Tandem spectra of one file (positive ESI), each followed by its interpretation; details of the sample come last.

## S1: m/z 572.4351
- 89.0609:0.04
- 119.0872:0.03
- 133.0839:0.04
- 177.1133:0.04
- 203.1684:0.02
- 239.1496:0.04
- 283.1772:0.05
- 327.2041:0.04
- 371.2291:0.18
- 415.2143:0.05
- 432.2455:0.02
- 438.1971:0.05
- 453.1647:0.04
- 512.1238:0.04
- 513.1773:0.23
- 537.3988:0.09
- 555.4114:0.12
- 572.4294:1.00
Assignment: Mass differences fit NH3 to 555.4114, H2O + NH3 to 537.3988. Low-mass fragments fit 89.0609 C4H9O2+. Formula: undetermined. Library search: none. RT = 42 s

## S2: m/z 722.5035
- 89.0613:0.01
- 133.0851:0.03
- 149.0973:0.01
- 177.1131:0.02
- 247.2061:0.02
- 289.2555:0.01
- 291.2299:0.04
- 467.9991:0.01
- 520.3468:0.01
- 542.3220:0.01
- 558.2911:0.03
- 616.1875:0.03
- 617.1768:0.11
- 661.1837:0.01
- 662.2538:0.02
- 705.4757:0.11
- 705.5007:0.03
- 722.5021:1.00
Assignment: Best ion formula, uncertain: C37H72NO12+. RT = 83 s

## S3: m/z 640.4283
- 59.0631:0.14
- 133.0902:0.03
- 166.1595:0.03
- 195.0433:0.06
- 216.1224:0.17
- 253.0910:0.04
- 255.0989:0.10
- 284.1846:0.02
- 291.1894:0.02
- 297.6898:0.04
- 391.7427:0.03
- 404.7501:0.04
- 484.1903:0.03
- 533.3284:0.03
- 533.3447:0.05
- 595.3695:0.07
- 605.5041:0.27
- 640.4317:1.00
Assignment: Mass differences fit C2H7N to 595.3695. Low-mass fragments fit 166.1595 C11H20N+. Formula: undetermined. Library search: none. RT = 203 s

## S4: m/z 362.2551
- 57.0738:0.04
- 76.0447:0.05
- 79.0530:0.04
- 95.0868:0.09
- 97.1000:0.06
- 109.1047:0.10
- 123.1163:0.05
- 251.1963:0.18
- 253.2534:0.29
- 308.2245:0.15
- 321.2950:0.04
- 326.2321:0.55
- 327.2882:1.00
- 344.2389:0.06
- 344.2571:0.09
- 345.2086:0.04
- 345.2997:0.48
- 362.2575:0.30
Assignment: Best ion formula, uncertain: C18H36NO6+. This scan alone may not settle the call. Much of the strong signal is not assigned to this ion. RT = 209 s

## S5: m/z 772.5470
- 184.0732:0.11 C5H15NO4P+
- 295.1869:0.01
- 309.2013:0.01
- 337.2410:0.01
- 360.3290:0.01 C24H42NO+
- 417.1914:0.01
- 435.3496:0.13 C27H47O4+
- 653.4036:0.01
- 755.5149:0.01
- 770.0643:0.01
- 770.1246:0.01
- 772.5478:1.00 C42H79NO9P+ precursor
Assignment: Tentatively the lipid PC 34:3;O (C42H78NO9P, [M+H]+). Confidence 0.58. RT = 275 s

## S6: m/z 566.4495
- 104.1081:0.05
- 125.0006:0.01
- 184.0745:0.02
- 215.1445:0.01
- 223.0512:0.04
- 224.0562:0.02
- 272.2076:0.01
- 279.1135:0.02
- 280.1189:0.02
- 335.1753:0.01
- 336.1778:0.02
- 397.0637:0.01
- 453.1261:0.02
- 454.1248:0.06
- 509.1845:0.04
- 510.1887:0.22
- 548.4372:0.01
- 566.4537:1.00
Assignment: Best ion formula, uncertain: C30H65NO6P+. RT = 293 s

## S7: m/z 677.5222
- 125.0010:0.02
- 184.0737:1.00 C5H15NO4P+
- 185.0762:0.35
- 186.0782:0.14
- 659.5414:0.04
Assignment: Likely formula C36H70NO7P ([M+NH4]+, ion C36H74N2O7P+). Confidence 0.80. RT = 314 s

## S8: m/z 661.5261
- 195.0310:0.01
- 264.2715:0.10
- 280.2690:0.10
- 429.3645:0.02
- 502.4968:0.33 C34H64NO+
- 502.5165:0.06
- 520.5063:1.00 C34H66NO2+
- 600.4509:0.03
- 600.4777:0.02
- 643.5152:0.16 C36H72N2O5P+ loss of H2O
- 644.3840:0.02
- 644.5237:0.02
- 661.5332:0.76 C36H74N2O6P+ precursor
Assignment: Probably PE-Cer 34:1;O2, C36H73N2O6P, as [M+H]+. Confidence 0.73. RT = 362 s

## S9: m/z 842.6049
- 184.0733:0.14 C5H15NO4P+
- 784.5826:1.00 C48H81O6P+•
- 842.6161:0.38 C50H85NO7P+ precursor
Assignment: Tentatively the lipid PC O-42:9 (C50H84NO7P, [M+H]+). Confidence 0.64. RT = 405 s

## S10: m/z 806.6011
- 184.0729:0.92 C5H15NO4P+
- 311.2939:0.04 C20H39O2+
- 322.3456:0.04 C22H44N+
- 361.2744:0.45 C23H37O3+
- 387.2859:0.31
- 420.3233:0.16 C22H47NO4P+
- 446.3376:0.29 C24H49NO4P+
- 484.2877:0.04
- 601.5194:0.06 C39H69O4+
- 604.5995:0.06
- 623.5016:0.07
- 665.5815:0.48
- 747.4803:0.12
- 748.6187:1.00
- 777.1029:0.06
- 804.0153:0.05
Assignment: Best ion formula, uncertain: C47H85NO7P+. Confidence 0.54. RT = 476 s

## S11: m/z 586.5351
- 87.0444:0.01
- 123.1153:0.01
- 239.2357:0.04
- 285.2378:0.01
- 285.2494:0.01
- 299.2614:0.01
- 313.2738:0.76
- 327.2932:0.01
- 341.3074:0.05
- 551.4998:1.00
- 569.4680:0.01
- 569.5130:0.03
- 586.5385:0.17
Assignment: Ion formula C35H72NO5+; adduct and structure open. RT = 477 s

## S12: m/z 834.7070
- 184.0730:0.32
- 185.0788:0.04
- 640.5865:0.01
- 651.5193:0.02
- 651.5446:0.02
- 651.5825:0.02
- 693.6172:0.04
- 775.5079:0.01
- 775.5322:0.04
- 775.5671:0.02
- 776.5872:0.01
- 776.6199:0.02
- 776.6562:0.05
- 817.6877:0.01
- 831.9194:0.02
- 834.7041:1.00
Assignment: Tentatively the lipid SM 42:0;O3 (C47H97N2O7P, [M+H]+). What was isolated is the M+1 isotope of that ion. Confidence 0.66. RT = 488 s

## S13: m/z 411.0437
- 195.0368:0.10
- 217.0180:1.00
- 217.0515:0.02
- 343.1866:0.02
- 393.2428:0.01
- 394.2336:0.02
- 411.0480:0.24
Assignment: Ranked ion formulas (unconfirmed): C12H16N2O12P+, score 0.11. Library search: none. RT = 533 s

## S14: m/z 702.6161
- 59.0590:0.01
- 184.0744:0.01
- 195.0362:0.01
- 207.2131:0.01
- 233.2224:0.02
- 317.2097:0.02
- 333.1987:0.01
- 334.1985:0.01
- 334.2127:0.01
- 369.3523:0.21 C27H45+
- 372.3009:0.01 C23H43KN+
- 685.5481:0.14
- 685.6002:0.04
- 702.6163:1.00 C43H85KNO3+ precursor
Assignment: Tentatively the lipid Cer 43:1;O2 (C43H85NO3, [M+K]+). This ion alone may not settle the call. Confidence 0.60. RT = 549 s

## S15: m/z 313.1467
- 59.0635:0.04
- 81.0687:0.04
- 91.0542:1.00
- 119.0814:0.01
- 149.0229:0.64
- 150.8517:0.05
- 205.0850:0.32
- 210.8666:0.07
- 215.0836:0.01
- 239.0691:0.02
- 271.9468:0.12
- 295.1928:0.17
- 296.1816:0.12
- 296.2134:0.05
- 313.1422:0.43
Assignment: Low-mass fragments fit 91.0542 C7H7+. Ranked ion formulas (unconfirmed): C16H25O4S+, score 0.15. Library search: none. RT = 554 s

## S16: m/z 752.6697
- 285.2383:0.02
- 349.2705:0.03
- 367.3423:0.03
- 453.3907:0.10
- 465.4038:0.02
- 467.4088:0.06 C29H55O4+
- 479.4082:0.13 C30H55O4+
- 481.4212:0.19
- 493.4240:0.16 C31H57O4+
- 495.4364:0.10
- 507.4386:0.22 C32H59O4+
- 509.4559:0.10 C32H61O4+
- 521.4528:0.11
- 535.4704:0.09 C34H63O4+
- 549.4796:0.04 C34H63NO4+•
- 563.4990:0.05
- 577.5251:0.03
- 752.6740:1.00 C46H90NO6+ precursor
Assignment: Likely formula C46H86O6 ([M+NH4]+, ion C46H90NO6+). Class: Glycerolipids. This scan alone may not settle the call. Confidence 0.86. RT = 582 s

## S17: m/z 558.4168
- 59.0519:0.05
- 117.0907:0.02 C6H13O2+
- 117.0973:0.01
- 175.1327:0.08 C9H19O3+
- 195.0365:0.05
- 217.0184:0.01
- 233.1764:0.06 C12H25O4+
- 291.2191:0.01 C15H31O5+
- 364.2026:0.04
- 364.2472:0.02
- 369.3558:0.01
- 462.9804:0.02
- 475.0256:0.03
- 498.1694:0.01
- 523.4698:0.16
- 541.3926:0.32 C27H57O10+ loss of NH3
- 558.4210:1.00 C27H60NO10+ precursor
Assignment: [M+NH4]+ of C27H56O10; a weak lead is PPG (9), CC(O)COC(C)COC(C)COC(C)COC(C)COC(C)COC(C)COC(C)COC(C)CO or something close to it. This scan alone may not settle the call. Confidence 0.54. RT = 875 s.
Structure candidates for C27H56O10 [M+NH4]+, most likely first: PPG (9), CC(O)COC(C)COC(C)COC(C)COC(C)COC(C)COC(C)COC(C)COC(C)CO, p=42% | other, p=58%

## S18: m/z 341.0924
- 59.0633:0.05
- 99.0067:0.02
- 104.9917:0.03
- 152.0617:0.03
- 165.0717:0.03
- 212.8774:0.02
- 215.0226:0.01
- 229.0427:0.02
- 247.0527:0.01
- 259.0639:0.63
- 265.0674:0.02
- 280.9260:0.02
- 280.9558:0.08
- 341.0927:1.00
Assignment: Ranked ion formulas (unconfirmed): C18H14FN2O4+, score 0.19. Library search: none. RT = 938 s

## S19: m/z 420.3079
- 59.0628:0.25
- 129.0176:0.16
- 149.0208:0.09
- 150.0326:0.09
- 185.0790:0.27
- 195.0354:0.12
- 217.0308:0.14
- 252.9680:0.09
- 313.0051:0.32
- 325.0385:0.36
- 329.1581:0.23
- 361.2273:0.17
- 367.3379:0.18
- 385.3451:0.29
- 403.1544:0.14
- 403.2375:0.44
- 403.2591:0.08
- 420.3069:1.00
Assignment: Formula: undetermined. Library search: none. RT = 1076 s

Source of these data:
Organism: Homo sapiens
Clinical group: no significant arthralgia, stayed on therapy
Method: positive mode
Material: serum
Time: baseline
Treatment: before aromatase inhibitor therapy
Title: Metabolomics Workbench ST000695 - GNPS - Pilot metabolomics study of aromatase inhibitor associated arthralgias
